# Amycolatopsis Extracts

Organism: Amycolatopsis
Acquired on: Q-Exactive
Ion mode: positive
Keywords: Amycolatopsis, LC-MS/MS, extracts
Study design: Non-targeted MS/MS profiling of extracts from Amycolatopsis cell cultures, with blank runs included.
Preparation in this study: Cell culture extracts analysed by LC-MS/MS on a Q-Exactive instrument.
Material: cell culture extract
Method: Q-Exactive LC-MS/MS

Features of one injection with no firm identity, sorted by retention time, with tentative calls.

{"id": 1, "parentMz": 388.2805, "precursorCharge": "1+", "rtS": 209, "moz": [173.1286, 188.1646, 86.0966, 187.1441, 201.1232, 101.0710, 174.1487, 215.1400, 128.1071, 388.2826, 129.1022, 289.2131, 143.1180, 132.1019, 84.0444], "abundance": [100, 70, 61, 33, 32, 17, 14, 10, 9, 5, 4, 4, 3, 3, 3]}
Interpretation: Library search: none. Tentative formulas, best first: C19H38N3O5+ (100% of fragment height). Top candidate: [M+H]+ of C19H37N3O5. Assuming C19H38N3O5+: main product ions: 215.1400 C10H19N2O3+, 201.1232 C9H17N2O3+, 188.1646 C10H22NO2+, 187.1441 C9H19N2O2+, 174.1487 C9H20NO2+, 173.1286 C8H17N2O2+, 129.1022 C6H13N2O+, 128.1071 C7H14NO+, 101.0710 C4H9N2O+, 86.0966 C5H12N+.

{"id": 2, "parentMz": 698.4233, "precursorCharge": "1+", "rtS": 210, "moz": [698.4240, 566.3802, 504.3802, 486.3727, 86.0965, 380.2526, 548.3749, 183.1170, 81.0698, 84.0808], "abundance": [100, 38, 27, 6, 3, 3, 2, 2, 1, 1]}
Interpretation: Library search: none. Tentative formulas, best first: C38H61NNaO9+ (100% of fragment height). Losses from the precursor: C5H8O4 to 566.3802. Low-mass fragments fit 86.0965 C5H12N+.

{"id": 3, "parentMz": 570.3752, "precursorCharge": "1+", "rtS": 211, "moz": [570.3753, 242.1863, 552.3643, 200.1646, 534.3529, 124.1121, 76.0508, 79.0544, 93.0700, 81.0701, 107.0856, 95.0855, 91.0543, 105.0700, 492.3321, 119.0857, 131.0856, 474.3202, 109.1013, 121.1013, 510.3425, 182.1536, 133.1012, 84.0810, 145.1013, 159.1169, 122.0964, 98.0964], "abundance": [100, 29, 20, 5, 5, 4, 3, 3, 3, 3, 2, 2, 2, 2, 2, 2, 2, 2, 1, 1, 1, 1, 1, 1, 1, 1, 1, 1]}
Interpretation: Best ion formula, uncertain: C29H52N3O8+. Estimated probability 0.65.
Assigned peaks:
79.0544 C6H7+
81.0701 C6H9+
91.0543 C7H7+
93.0700 C7H9+
95.0855 C7H11+
105.0700 C8H9+
107.0856 C8H11+
109.1013 C8H13+
119.0857 C9H11+
121.1013 C9H13+
124.1121 C8H14N+
131.0856 C10H11+
133.1012 C10H13+
182.1536 C11H20NO+
200.1646 C11H22NO2+
242.1863 C12H24N3O2+
492.3321 C28H46NO6+
510.3425 C28H48NO7+
534.3529 C29H48N3O6+
552.3643 C29H50N3O7+
570.3753 C29H52N3O8+ (precursor)

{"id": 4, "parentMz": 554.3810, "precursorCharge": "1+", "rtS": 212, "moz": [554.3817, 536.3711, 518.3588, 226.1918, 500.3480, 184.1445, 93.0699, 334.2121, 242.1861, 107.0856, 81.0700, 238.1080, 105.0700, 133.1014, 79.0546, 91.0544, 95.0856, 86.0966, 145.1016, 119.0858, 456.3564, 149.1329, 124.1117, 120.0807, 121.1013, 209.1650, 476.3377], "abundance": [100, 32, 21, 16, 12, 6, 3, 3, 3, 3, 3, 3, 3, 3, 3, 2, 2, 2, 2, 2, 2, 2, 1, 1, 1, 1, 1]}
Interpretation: Best ion formula, uncertain: C29H52N3O7+. Estimated probability 0.90.
Assigned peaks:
79.0546 C6H7+
81.0700 C6H9+
86.0966 C5H12N+
91.0544 C7H7+
93.0699 C7H9+
95.0856 C7H11+
105.0700 C8H9+
107.0856 C8H11+
119.0858 C9H11+
124.1117 C8H14N+
133.1014 C10H13+
145.1016 C11H13+
149.1329 C11H17+
184.1445 C9H18N3O+
226.1918 C12H24N3O+
238.1080 C12H16NO4+
242.1861 C12H24N3O2+
334.2121 C18H28N3O3+
500.3480 C29H46N3O4+
518.3588 C29H48N3O5+
536.3711 C29H50N3O6+
554.3817 C29H52N3O7+ (precursor)

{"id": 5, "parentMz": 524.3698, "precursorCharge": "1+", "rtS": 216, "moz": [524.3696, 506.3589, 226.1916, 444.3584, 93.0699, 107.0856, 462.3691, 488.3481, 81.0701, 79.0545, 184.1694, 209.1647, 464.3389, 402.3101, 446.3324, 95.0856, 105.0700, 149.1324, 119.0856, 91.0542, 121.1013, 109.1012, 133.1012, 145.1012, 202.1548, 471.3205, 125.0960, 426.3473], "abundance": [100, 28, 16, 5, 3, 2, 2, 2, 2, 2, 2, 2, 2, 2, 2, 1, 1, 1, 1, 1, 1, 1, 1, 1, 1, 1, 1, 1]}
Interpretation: Best ion formula, uncertain: C28H50N3O6+. Estimated probability 0.84.
Assigned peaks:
79.0545 C6H7+
81.0701 C6H9+
91.0542 C7H7+
93.0699 C7H9+
95.0856 C7H11+
105.0700 C8H9+
107.0856 C8H11+
109.1012 C8H13+
119.0856 C9H11+
121.1013 C9H13+
133.1012 C10H13+
145.1012 C11H13+
149.1324 C11H17+
184.1694 C11H22NO+
209.1647 C12H21N2O+
226.1916 C12H24N3O+
402.3101 C24H40N3O2+
444.3584 C27H46N3O2+
462.3691 C27H48N3O3+
464.3389 C27H46NO5+
488.3481 C28H46N3O4+
506.3589 C28H48N3O5+
524.3696 C28H50N3O6+ (precursor)

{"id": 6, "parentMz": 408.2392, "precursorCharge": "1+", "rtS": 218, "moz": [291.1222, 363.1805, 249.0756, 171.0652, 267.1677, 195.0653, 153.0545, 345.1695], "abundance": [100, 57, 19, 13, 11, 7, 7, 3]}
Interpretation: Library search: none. Tentative formulas, best first: C22H34NO6+ (95% of fragment height). Assuming C22H34NO6+: assigned ions: 363.1805 C20H27O6+, 291.1222 C16H19O5+, 249.0756 C13H13O5+, 195.0653 C10H11O4+, 171.0652 C8H11O4+, 153.0545 C8H9O3+. Losses from the precursor: C2H7N to 363.1805.

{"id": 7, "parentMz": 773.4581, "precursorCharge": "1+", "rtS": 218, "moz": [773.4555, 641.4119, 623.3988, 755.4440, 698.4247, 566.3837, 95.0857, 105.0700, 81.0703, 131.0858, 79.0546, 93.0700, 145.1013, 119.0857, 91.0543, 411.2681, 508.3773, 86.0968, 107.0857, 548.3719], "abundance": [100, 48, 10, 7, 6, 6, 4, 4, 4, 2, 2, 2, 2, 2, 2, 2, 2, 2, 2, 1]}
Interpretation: Best ion formula, uncertain: C42H65N2O11+. Estimated probability 0.58.
Assigned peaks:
79.0546 C6H7+
81.0703 C6H9+
93.0700 C7H9+
95.0857 C7H11+
105.0700 C8H9+
131.0858 C10H11+
145.1013 C11H13+
566.3837 C35H52NO5+
623.3988 C41H53NO4+•
641.4119 C34H59NO10+•
698.4247 C40H60NO9+
773.4555 C42H65N2O11+ (precursor)

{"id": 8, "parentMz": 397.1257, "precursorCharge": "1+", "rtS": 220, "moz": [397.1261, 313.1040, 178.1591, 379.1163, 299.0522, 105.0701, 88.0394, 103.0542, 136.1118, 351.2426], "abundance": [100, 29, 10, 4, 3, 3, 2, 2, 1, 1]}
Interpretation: Best ion formula, uncertain: C20H22NaO7+. Estimated probability 0.63.
Assigned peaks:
103.0542 C8H7+
105.0701 C8H9+
299.0522 C14H12NaO6+
313.1040 C16H18NaO5+
379.1163 C20H20NaO6+
397.1261 C20H22NaO7+ (precursor)

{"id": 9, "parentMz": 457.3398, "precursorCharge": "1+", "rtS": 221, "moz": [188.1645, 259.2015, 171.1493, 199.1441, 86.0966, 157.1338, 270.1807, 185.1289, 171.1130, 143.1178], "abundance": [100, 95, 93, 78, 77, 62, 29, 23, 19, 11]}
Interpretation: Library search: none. Formula: undetermined. Low-mass fragments fit 157.1338 C8H17N2O+, 86.0966 C5H12N+.

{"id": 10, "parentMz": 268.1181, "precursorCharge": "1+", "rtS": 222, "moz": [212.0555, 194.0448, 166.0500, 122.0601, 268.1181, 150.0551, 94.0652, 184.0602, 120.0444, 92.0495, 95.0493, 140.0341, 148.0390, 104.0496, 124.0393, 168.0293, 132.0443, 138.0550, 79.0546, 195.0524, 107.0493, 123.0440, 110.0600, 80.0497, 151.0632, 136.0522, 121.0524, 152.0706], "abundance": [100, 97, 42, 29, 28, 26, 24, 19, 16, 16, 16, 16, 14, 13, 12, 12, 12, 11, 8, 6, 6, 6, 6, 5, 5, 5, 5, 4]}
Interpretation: Ion C13H18NO5+, likely [M+H]+ of C13H17NO5; structure open. Estimated probability 0.84.
Assigned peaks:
79.0546 C6H7+
80.0497 C5H6N+
92.0495 C6H6N+
94.0652 C6H8N+
95.0493 C6H7O+
104.0496 C7H6N+
107.0493 C7H7O+
110.0600 C6H8NO+
120.0444 C7H6NO+
122.0601 C7H8NO+
123.0440 C7H7O2+
124.0393 C6H6NO2+
132.0443 C8H6NO+
138.0550 C7H8NO2+
140.0341 C6H6NO3+
148.0390 C8H6NO2+
150.0551 C8H8NO2+
152.0706 C8H10NO2+
166.0500 C8H8NO3+
168.0293 C7H6NO4+
184.0602 C8H10NO4+
194.0448 C9H8NO4+
212.0555 C9H10NO5+
268.1181 C13H18NO5+ (precursor)

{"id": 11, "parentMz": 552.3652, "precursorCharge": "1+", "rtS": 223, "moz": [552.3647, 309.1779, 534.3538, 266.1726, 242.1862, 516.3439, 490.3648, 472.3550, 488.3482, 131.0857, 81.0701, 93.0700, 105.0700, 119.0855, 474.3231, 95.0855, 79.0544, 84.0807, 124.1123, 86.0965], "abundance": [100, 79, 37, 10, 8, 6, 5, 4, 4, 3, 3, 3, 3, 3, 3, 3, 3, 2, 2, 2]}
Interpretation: Best ion formula, uncertain: C29H50N3O7+. Estimated probability 0.84.
Assigned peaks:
81.0701 C6H9+
93.0700 C7H9+
105.0700 C8H9+
131.0857 C10H11+
242.1862 C12H24N3O2+
472.3550 C28H46N3O3+
488.3482 C28H46N3O4+
490.3648 C28H48N3O4+
516.3439 C29H46N3O5+
534.3538 C29H48N3O6+
552.3647 C29H50N3O7+ (precursor)

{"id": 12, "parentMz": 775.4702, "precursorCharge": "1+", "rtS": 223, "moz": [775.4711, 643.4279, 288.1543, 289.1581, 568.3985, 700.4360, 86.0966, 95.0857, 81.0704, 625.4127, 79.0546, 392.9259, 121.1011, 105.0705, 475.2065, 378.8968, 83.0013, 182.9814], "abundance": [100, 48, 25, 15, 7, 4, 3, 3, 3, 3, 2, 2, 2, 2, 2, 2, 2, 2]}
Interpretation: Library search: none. Formula: undetermined. Losses from the precursor: C5H8O4 to 643.4279. Low-mass fragments fit 95.0857 C7H11+, 86.0966 C5H12N+, 81.0704 C6H9+.

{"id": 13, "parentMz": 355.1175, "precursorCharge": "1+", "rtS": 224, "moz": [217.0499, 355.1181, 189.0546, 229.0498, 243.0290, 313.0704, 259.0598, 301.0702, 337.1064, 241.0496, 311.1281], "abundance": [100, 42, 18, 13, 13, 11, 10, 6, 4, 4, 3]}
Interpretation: Ion C20H19O6+, likely [M+H]+ of C20H18O6; structure open. Estimated probability 0.85.
Assigned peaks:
189.0546 C11H9O3+
217.0499 C12H9O4+
229.0498 C13H9O4+
241.0496 C14H9O4+
243.0290 C13H7O5+
259.0598 C14H11O5+
301.0702 C16H13O6+
313.0704 C17H13O6+
337.1064 C20H17O5+
355.1181 C20H19O6+ (precursor)

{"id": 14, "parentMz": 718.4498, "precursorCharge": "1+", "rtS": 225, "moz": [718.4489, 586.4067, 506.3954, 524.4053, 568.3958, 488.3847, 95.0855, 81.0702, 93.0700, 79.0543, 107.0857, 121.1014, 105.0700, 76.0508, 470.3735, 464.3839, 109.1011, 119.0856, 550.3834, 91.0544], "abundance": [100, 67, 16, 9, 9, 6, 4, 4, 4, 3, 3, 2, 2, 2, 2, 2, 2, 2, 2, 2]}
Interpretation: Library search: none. Formula: undetermined. Losses from the precursor: C5H8O4 to 586.4067. Low-mass fragments fit 95.0855 C7H11+, 93.0700 C7H9+, 81.0702 C6H9+.

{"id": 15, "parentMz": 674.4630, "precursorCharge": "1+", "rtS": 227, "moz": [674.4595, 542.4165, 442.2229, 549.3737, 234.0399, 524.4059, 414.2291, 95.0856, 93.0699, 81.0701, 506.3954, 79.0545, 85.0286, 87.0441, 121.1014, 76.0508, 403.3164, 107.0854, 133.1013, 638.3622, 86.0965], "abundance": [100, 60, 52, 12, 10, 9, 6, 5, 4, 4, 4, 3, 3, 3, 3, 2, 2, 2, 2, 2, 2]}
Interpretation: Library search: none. Formula: undetermined. Low-mass fragments fit 95.0856 C7H11+, 93.0699 C7H9+, 81.0701 C6H9+, 79.0545 C6H7+.
